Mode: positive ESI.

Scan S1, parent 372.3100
strong (>30%): 89.060 133.086
medium (5-30%): 59.050 [C3H7O+] 70.066 [C4H8N+] 72.081 [C4H10N+] 84.081 [C5H10N+] 254.153 272.165 282.150 355.230
Assignment: Tentative composition C21H42NO4+. Estimated probability 0.60. RT = 3.3 min

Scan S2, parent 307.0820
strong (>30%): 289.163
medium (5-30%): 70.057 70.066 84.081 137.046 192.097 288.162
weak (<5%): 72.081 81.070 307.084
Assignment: Low-mass fragments fit 84.081 C5H10N+, 70.066 C4H8N+. RT = 3.2 min

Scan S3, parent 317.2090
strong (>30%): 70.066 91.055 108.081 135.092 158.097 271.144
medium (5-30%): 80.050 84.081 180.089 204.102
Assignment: Low-mass fragments fit 108.081 C7H10N+, 91.055 C7H7+, 84.081 C5H10N+, 80.050 C5H6N+, 70.066 C4H8N+. Possible markers: 91.055 (benzyl or tropylium), 70.066 (proline immonium). RT = 3.3 min

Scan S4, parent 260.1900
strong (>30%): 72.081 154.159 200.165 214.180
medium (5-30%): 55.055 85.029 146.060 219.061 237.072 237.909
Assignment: Low-mass fragments fit 154.159 C10H20N+, 72.081 C4H10N+, 55.055 C4H7+. RT = 3.3 min

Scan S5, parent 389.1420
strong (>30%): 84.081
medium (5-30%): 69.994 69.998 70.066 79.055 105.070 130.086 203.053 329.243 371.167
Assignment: Low-mass fragments fit 105.070 C8H9+, 84.081 C5H10N+, 79.055 C6H7+, 70.066 C4H8N+. Possible markers: 84.081 (lysine or pipecolate immonium). RT = 3.3 min

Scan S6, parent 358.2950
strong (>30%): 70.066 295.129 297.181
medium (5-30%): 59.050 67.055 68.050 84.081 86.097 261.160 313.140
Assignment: Tentative composition C20H40NO4+. This scan alone may not settle the call. Some main peaks are unassigned, so the spectrum may be mixed. RT = 3.2 min

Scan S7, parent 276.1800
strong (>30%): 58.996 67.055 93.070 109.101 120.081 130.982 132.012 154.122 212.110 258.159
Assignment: Low-mass fragments fit 120.081 C8H10N+, 109.101 C8H13+, 93.070 C7H9+, 67.055 C5H7+. Possible markers: 120.081 (phenylalanine immonium). RT = 3.3 min

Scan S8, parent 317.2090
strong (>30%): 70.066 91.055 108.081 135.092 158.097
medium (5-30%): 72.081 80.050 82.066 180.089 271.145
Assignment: Low-mass fragments fit 108.081 C7H10N+, 91.055 C7H7+, 82.066 C5H8N+, 80.050 C5H6N+, 72.081 C4H10N+, 70.066 C4H8N+. Possible markers: 91.055 (benzyl or tropylium), 70.066 (proline immonium). RT = 3.2 min

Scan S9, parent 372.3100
strong (>30%): 84.081 [C5H10N+] 89.060 133.086
medium (5-30%): 59.050 [C3H7O+] 70.066 [C4H8N+] 103.076 [C5H11O2+] 130.086 [C6H12NO2+] 147.102 [C7H15O3+] 177.112 355.230
Assignment: Tentative composition C21H42NO4+. Estimated probability 0.60. RT = 3.3 min

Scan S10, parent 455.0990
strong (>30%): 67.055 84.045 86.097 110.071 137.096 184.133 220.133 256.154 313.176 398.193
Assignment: Low-mass fragments fit 86.097 C5H12N+, 84.045 C4H6NO+, 67.055 C5H7+. Possible markers: 86.097 (leucine or isoleucine immonium), 84.045 (glutamate or glutamine fragment). RT = 3.3 min

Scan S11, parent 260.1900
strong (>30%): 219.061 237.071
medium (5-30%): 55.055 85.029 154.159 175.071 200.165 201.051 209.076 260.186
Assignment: Low-mass fragments fit 154.159 C10H20N+, 55.055 C4H7+. RT = 3.3 min

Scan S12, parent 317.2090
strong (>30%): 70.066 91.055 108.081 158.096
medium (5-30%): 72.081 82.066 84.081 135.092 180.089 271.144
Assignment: Low-mass fragments fit 108.081 C7H10N+, 91.055 C7H7+, 84.081 C5H10N+, 82.066 C5H8N+, 72.081 C4H10N+, 70.066 C4H8N+. Possible markers: 91.055 (benzyl or tropylium), 84.081 (lysine or pipecolate immonium), 70.066 (proline immonium). RT = 3.3 min

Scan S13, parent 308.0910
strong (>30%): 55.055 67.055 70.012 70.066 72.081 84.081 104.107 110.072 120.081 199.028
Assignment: Tentative composition C17H11N5Na+. This scan alone may not settle the call. RT = 3.3 min

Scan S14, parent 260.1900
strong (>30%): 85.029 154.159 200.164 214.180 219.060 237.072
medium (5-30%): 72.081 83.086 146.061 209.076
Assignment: Low-mass fragments fit 154.159 C10H20N+, 83.086 C6H11+, 72.081 C4H10N+. RT = 3.3 min

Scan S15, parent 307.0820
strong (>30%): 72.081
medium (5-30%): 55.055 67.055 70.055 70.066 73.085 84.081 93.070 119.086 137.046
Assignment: Low-mass fragments fit 119.086 C9H11+, 93.070 C7H9+, 84.081 C5H10N+, 72.081 C4H10N+, 70.066 C4H8N+, 67.055 C5H7+, 55.055 C4H7+. Ranked ion formulas (unconfirmed): C16H11N4O3+ (score 0.18, explains 75%). RT = 3.3 min

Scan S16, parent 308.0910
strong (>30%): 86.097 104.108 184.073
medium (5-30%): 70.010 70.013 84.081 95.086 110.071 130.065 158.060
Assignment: Low-mass fragments fit 104.108 C5H14NO+, 95.086 C7H11+, 86.097 C5H12N+, 84.081 C5H10N+. Possible markers: 104.108 (choline), 84.081 (lysine or pipecolate immonium). RT = 3.3 min

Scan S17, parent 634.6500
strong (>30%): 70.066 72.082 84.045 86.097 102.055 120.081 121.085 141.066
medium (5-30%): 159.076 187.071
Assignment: Low-mass fragments fit 120.081 C8H10N+, 102.055 C4H8NO2+, 86.097 C5H12N+, 84.045 C4H6NO+, 72.082 C4H10N+, 70.066 C4H8N+. Possible markers: 120.081 (phenylalanine immonium), 86.097 (leucine or isoleucine immonium), 84.045 (glutamate or glutamine fragment). Ranked ion formulas (unconfirmed): C42H84NO2+ (score 0.41, explains 57%). RT = 3.2 min

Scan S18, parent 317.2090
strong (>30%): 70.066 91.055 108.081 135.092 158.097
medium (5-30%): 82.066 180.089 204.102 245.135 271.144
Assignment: Low-mass fragments fit 108.081 C7H10N+, 91.055 C7H7+, 82.066 C5H8N+, 70.066 C4H8N+. Possible markers: 91.055 (benzyl or tropylium), 70.066 (proline immonium). RT = 3.3 min

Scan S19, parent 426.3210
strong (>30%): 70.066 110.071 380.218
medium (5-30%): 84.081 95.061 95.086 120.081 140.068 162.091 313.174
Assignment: Low-mass fragments fit 120.081 C8H10N+, 95.086 C7H11+, 95.061 C5H7N2+, 84.081 C5H10N+, 70.066 C4H8N+. Possible markers: 120.081 (phenylalanine immonium), 84.081 (lysine or pipecolate immonium), 70.066 (proline immonium). RT = 3.2 min

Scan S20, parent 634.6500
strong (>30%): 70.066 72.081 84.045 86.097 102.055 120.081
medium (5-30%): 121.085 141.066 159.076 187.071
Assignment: Low-mass fragments fit 120.081 C8H10N+, 102.055 C4H8NO2+, 86.097 C5H12N+, 84.045 C4H6NO+, 72.081 C4H10N+, 70.066 C4H8N+. Possible markers: 120.081 (phenylalanine immonium), 86.097 (leucine or isoleucine immonium), 84.045 (glutamate or glutamine fragment). Ranked ion formulas (unconfirmed): C42H84NO2+ (score 0.47, explains 60%). RT = 3.2 min

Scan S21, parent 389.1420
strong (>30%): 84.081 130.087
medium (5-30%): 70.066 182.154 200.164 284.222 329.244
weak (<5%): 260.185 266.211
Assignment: Low-mass fragments fit 84.081 C5H10N+, 70.066 C4H8N+. Possible markers: 84.081 (lysine or pipecolate immonium). RT = 3.3 min

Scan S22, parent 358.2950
strong (>30%): 89.060 297.181
medium (5-30%): 59.050 [C3H7O+] 70.066 84.081 86.097 93.071 [C7H9+] 95.086 [C7H11+] 103.076 [C5H11O2+] 341.217
Assignment: Tentative composition C20H40NO4+. This scan alone may not settle the call. Estimated probability 0.85. RT = 3.2 min

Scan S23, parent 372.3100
strong (>30%): 70.066 [C4H8N+] 72.081 [C4H10N+] 84.081 [C5H10N+] 120.081 [C8H10N+] 140.068 315.148
medium (5-30%): 84.045 [C4H6NO+] 86.097 [C5H12N+] 147.113 346.155
Assignment: Tentative composition C21H42NO4+. This scan alone may not settle the call. Estimated probability 0.71. RT = 3.2 min

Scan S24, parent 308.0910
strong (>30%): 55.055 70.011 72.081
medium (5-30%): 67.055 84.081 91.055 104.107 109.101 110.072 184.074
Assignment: Tentative composition C17H11N5Na+. This scan alone may not settle the call. RT = 3.3 min

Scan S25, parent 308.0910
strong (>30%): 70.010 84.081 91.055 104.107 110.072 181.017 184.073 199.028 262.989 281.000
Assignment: Low-mass fragments fit 104.107 C5H14NO+, 91.055 C7H7+, 84.081 C5H10N+. Possible markers: 104.107 (choline), 91.055 (benzyl or tropylium), 84.081 (lysine or pipecolate immonium). RT = 3.2 min

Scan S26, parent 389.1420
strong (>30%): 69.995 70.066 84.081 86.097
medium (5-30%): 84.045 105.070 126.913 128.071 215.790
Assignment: Low-mass fragments fit 86.097 C5H12N+, 84.081 C5H10N+, 84.045 C4H6NO+, 70.066 C4H8N+. Possible markers: 86.097 (leucine or isoleucine immonium), 84.081 (lysine or pipecolate immonium), 84.045 (glutamate or glutamine fragment). RT = 3.2 min

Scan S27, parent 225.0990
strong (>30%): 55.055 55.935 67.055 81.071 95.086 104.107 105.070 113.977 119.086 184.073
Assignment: Low-mass fragments fit 119.086 C9H11+, 105.070 C8H9+, 104.107 C5H14NO+, 95.086 C7H11+, 81.071 C6H9+, 67.055 C5H7+, 55.055 C4H7+. Possible markers: 104.107 (choline). RT = 3.3 min

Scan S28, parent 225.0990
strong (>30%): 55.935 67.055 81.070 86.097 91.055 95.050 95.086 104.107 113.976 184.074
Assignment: Low-mass fragments fit 104.107 C5H14NO+, 95.086 C7H11+, 91.055 C7H7+, 86.097 C5H12N+, 81.070 C6H9+, 67.055 C5H7+. Possible markers: 104.107 (choline), 91.055 (benzyl or tropylium). Ranked ion formulas (unconfirmed): C9H13N4O3+ (score 0.26, explains 77%). RT = 3.2 min

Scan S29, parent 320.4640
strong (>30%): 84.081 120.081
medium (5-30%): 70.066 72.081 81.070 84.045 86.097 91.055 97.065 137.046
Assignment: Low-mass fragments fit 91.055 C7H7+, 86.097 C5H12N+, 84.081 C5H10N+, 84.045 C4H6NO+, 81.070 C6H9+, 72.081 C4H10N+, 70.066 C4H8N+. Possible markers: 91.055 (benzyl or tropylium), 86.097 (leucine or isoleucine immonium), 84.081 (lysine or pipecolate immonium). RT = 3.2 min

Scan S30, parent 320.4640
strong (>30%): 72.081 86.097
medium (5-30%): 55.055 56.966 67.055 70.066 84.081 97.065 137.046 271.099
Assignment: Low-mass fragments fit 86.097 C5H12N+, 84.081 C5H10N+, 72.081 C4H10N+, 70.066 C4H8N+, 67.055 C5H7+, 55.055 C4H7+. Possible markers: 86.097 (leucine or isoleucine immonium), 84.081 (lysine or pipecolate immonium). RT = 3.3 min

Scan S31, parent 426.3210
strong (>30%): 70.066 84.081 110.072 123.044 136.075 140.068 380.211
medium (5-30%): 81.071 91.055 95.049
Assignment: Low-mass fragments fit 91.055 C7H7+, 84.081 C5H10N+, 81.071 C6H9+, 70.066 C4H8N+. Possible markers: 91.055 (benzyl or tropylium), 84.081 (lysine or pipecolate immonium), 70.066 (proline immonium). RT = 3.3 min

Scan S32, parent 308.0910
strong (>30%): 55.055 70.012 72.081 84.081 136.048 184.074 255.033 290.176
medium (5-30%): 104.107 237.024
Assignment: Low-mass fragments fit 104.107 C5H14NO+, 84.081 C5H10N+, 72.081 C4H10N+, 55.055 C4H7+. Possible markers: 104.107 (choline), 84.081 (lysine or pipecolate immonium). RT = 3.2 min

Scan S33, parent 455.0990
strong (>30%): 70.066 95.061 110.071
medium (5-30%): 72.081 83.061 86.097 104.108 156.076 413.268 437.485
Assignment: Low-mass fragments fit 104.108 C5H14NO+, 95.061 C5H7N2+, 86.097 C5H12N+, 83.061 C4H7N2+, 72.081 C4H10N+, 70.066 C4H8N+. Possible markers: 104.108 (choline), 70.066 (proline immonium). RT = 3.2 min

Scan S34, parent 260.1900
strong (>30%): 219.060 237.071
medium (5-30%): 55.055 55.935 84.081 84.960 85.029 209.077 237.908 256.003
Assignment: Low-mass fragments fit 84.081 C5H10N+, 55.055 C4H7+. RT = 3.2 min

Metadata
Sample origin: Papio
Acquired on: Q Exactive
Preparation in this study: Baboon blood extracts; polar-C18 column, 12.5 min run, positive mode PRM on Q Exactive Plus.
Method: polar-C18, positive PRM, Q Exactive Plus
Material: blood
Title: Massive UTEP BB Pos PRM 04192019
